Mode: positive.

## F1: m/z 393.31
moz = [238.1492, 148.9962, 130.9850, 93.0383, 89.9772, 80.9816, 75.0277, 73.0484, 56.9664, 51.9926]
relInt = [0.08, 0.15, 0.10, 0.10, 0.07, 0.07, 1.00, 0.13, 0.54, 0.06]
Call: Reads as siloxane background ion. This scan alone may not settle the call. (p = 0.93). Retention time: 0.0 min.

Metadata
Listed for the study as a whole: Bacteria, Fungi
MS platform: Q Exactive Plus
Preparation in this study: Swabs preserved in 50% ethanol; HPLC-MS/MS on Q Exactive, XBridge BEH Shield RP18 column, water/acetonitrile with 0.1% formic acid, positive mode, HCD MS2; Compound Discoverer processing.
Material: building material coupon swab
Setting: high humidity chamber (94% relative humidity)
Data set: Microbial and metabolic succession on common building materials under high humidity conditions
Tags: metabolomics, built environment
